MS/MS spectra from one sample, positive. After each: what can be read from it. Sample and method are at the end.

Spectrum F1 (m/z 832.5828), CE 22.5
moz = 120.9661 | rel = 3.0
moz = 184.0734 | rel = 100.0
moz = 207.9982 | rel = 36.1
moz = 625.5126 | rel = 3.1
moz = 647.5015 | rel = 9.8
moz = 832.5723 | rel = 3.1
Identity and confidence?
Likely formula C48H82NO8P ([M+H]+, ion C48H83NO8P+). (p = 0.70) The spectrum may be mixed. tR 431 s.
Peak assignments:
  184.0734 C5H15NO4P+

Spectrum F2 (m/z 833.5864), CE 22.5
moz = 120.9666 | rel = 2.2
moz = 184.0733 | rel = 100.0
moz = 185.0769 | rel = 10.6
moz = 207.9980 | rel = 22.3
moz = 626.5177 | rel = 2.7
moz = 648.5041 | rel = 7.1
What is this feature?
Probably PC 40:7, C48H82NO8P, as [M+H]+. The selected precursor is its M+1 isotope peak. (p = 0.85) The spectrum may be mixed. tR 431 s.

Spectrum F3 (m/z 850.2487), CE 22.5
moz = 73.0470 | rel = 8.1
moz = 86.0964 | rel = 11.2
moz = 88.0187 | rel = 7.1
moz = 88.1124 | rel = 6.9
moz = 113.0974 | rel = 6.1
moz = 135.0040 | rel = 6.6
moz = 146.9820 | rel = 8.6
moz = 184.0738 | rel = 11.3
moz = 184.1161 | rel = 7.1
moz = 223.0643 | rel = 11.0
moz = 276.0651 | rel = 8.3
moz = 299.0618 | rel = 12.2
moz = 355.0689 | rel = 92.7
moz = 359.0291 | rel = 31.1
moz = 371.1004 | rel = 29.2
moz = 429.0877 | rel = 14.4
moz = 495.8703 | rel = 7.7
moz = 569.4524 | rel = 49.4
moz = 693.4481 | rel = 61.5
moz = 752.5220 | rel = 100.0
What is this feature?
Likely siloxane background ion. This scan alone may not settle the call. (p = 0.93). tR 432 s.

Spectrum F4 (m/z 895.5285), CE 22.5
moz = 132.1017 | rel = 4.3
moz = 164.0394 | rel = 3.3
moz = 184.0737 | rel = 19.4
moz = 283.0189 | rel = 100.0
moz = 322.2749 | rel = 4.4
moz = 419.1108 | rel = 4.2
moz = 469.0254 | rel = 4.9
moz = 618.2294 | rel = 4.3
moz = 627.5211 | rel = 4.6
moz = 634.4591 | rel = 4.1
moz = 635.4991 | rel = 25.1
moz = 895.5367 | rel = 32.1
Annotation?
Likely formula C46H81O13P ([M+Na]+, ion C46H81NaO13P+). Class: Glycerophospholipids. This scan alone may not settle the call. (p = 0.90). tR 432 s.
Peak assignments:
  184.0737 C9H12O4+•
  283.0189 C6H13NaO9P+
  895.5367 C46H81NaO13P+ (precursor)

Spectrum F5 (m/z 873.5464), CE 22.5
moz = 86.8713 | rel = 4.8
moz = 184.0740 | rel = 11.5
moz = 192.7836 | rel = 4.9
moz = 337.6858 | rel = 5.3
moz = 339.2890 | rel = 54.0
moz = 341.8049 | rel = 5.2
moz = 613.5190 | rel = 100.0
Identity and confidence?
Probably PI 37:4, C46H81O13P, as [M+H]+. Another ion of the same compound would help confirm this. (p = 0.82). tR 432 s.
Peak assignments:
  184.0740 C9H12O4+•
  339.2890 C21H39O3+
  613.5190 C40H69O4+

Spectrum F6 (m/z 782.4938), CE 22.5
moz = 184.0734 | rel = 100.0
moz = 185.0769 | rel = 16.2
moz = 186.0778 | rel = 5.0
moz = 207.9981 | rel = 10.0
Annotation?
Ion formula probably C40H74NNaO10P+. Class: Glycerophospholipids. Another ion of the same compound would help confirm this. (p = 0.82) The spectrum may be mixed. tR 434 s.
Peak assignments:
  207.9981 C3H8NNaO6P+

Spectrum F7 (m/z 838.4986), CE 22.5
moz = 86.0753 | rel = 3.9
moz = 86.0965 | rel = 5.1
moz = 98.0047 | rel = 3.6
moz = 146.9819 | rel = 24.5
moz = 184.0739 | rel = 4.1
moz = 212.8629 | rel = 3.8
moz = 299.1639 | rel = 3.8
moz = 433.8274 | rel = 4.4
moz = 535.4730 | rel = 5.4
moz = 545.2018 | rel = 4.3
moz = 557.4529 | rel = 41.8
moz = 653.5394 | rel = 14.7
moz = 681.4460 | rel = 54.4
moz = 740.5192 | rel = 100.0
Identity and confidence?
Neutral losses: H3PO4 to 740.5192. By mass alone: 86.0965 C5H12N+. No formula scored well. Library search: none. tR 436 s.

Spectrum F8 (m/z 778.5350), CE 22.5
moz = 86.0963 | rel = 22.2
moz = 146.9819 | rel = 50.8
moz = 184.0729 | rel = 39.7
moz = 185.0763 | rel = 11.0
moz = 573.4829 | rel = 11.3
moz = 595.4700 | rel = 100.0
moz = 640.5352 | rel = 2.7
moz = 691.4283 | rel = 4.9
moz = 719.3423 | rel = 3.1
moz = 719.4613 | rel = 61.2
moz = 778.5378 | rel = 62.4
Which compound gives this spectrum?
Ion formula probably C42H78NNaO8P+. (p = 0.51). tR 438 s.
Peak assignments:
  86.0963 C5H12N+
  146.9819 C2H5NaO4P+
  691.4283 C37H65NaO8P+
  719.4613 C39H69NaO8P+
  778.5378 C42H78NNaO8P+ (precursor)

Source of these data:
Organism: Homo sapiens
Mass spectrometer: Thermo Q Exactive Orbitrap
Strain: HepG2
Material: HepG2 cells
Method: Reversed phase; Acquity CSH C18 (100 x 2.1mm, 1.7um)
Time: 24 h
Treatment: untreated control
Sample: variable: Control
Title: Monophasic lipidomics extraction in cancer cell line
